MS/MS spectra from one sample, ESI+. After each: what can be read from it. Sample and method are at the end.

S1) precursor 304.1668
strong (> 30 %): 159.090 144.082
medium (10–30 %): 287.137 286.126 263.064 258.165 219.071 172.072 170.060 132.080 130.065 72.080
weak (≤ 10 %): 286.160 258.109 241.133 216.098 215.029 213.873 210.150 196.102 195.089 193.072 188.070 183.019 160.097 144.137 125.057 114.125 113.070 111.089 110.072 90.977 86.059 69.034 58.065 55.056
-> Best ion formula, uncertain: C16H22N3O3+. Likely class: Carboxylic acids and derivatives. (p = 0.57).
Annotated peaks: 58.065 = C3H8N+ | 69.034 = C4H5O+ | 72.080 = C4H10N+ | 86.059 = C4H8NO+ | 110.072 = C5H8N3+ | 113.070 = C5H9N2O+ | 130.065 = C9H8N+ | 132.080 = C9H10N+ | 144.082 = C10H10N+ | 159.090 = C10H11N2+ | 170.060 = C11H8NO+ | 172.072 = C6H10N3O3+ | 188.070 = C11H10NO2+ | 210.150 = C12H20NO2+ | 241.133 = C15H17N2O+ | 287.137 = C16H19N2O3+
Structure candidates for C16H21N3O3 [M+H]+, most likely first: tryptophylvaline, CC(C)C(NC(=O)C(N)Cc1c[nH]c2ccccc12)C(=O)O: 0.29 | none of these: 0.71

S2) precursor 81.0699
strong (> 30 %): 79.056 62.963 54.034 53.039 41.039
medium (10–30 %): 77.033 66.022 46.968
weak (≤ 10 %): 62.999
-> The ion at 41.039 would be the monomer if this is a proton-bound dimer. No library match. No formula scored well. Precursor loses C2H4 to 53.039. Fragments with one fitting formula: 53.039 C4H5+, 41.039 C3H5+.

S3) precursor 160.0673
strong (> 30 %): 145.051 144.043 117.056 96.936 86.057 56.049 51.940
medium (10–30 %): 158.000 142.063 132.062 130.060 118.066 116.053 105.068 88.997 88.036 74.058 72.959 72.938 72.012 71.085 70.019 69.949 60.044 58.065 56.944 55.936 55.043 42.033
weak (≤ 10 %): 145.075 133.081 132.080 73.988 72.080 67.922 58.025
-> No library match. No formula scored well. Fragments with one fitting formula: 60.044 C2H6NO+.

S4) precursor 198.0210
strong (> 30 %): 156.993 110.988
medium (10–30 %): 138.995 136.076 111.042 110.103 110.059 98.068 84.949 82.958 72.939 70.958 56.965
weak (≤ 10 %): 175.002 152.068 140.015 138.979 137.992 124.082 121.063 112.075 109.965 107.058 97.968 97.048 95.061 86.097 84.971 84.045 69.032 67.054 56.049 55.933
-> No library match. No formula scored well. Fragments with one fitting formula: 84.045 C4H6NO+, 67.054 C5H7+, 56.049 C3H6N+.

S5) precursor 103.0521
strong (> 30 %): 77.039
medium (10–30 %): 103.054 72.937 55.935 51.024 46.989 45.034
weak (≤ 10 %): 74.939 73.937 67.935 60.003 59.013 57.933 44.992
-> Best ion formula, uncertain: C8H7+. Likely class: Benzene and substituted derivatives. (p = 0.69).
Annotated peaks: 51.024 = C4H3+ | 77.039 = C6H5+ | 103.054 = C8H7+ precursor

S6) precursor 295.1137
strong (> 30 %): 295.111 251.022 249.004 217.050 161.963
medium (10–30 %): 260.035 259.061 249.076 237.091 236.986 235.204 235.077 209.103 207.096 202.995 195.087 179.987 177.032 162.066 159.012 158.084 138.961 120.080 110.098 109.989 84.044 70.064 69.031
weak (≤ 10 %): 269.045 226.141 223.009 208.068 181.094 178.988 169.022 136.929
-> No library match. No formula scored well. Fragments with one fitting formula: 84.044 C4H6NO+, 70.064 C4H8N+. Possible markers: 70.064 (proline immonium).

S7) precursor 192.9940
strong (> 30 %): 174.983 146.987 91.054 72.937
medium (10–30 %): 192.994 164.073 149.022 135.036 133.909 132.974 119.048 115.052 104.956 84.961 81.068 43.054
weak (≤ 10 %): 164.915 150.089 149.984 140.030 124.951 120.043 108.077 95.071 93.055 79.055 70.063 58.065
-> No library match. No formula scored well. Precursor loses H2O to 174.983.

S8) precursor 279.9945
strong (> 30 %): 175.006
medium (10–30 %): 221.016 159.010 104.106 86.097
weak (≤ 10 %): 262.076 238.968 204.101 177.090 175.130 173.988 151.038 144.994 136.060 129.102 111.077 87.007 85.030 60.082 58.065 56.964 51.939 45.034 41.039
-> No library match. No formula scored well. Fragments with one fitting formula: 87.007 C3H3O3+.

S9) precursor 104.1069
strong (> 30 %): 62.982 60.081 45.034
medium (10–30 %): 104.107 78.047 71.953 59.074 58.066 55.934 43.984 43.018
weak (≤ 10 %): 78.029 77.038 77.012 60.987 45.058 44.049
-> Composition C5H14NO+; not identified further. Likely class: Organonitrogen compounds. (p = 1.00).
Annotated peaks: 43.018 = C2H3O+ | 44.049 = C2H6N+ | 45.034 = C2H5O+ | 58.066 = C3H8N+ | 60.081 = C3H10N+ | 104.107 = C5H14NO+ precursor

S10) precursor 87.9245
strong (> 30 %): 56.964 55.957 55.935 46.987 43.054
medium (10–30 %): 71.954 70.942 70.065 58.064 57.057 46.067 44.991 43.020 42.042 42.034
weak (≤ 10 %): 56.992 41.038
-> Likely inorganic or metal-containing ion. (p = 0.80).

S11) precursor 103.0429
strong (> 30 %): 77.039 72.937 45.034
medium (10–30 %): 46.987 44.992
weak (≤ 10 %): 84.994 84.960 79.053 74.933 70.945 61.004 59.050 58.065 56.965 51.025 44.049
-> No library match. No formula scored well. Fragments with one fitting formula: 44.049 C2H6N+.

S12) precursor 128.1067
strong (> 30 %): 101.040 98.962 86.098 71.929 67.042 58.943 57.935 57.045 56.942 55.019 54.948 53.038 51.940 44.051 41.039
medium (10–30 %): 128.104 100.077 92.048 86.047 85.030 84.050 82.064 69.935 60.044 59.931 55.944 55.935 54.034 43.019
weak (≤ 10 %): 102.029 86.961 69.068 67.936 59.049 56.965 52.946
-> Likely formula C7H13NO ([M+H]+, ion C7H14NO+). Some main peaks are unassigned, so the spectrum may be mixed.

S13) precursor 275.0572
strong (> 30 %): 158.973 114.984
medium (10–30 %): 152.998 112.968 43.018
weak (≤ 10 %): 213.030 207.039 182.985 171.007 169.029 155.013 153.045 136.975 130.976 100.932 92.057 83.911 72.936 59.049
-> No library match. No formula scored well. Fragments with one fitting formula: 59.049 C3H7O+, 43.018 C2H3O+.

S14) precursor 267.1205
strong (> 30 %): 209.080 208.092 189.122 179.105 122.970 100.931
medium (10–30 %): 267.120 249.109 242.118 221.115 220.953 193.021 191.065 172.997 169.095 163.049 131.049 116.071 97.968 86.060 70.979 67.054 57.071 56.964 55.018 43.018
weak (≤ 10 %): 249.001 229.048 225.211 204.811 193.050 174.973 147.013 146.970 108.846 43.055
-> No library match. No formula scored well. Precursor loses H2O to 249.109, CH2O2 to 221.115. Fragments with one fitting formula: 116.071 C5H10NO2+, 86.060 C4H8NO+, 67.054 C5H7+, 57.071 C4H9+, 55.018 C3H3O+, 43.055 C3H7+, 43.018 C2H3O+.

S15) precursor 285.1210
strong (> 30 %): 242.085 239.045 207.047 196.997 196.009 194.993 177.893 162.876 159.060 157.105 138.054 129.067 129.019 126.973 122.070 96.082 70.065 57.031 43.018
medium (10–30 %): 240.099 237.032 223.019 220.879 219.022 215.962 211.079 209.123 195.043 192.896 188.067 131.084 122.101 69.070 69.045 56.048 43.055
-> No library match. No formula scored well. Precursor loses CH3NO to 240.099. Fragments with one fitting formula: 96.082 C6H10N+, 70.065 C4H8N+, 69.070 C5H9+, 69.045 C3H5N2+, 43.018 C2H3O+. Possible markers: 70.065 (proline immonium).

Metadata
Organism or sample type: Homo sapiens
Instrument: 6545 Q-TOF LC/MS
Study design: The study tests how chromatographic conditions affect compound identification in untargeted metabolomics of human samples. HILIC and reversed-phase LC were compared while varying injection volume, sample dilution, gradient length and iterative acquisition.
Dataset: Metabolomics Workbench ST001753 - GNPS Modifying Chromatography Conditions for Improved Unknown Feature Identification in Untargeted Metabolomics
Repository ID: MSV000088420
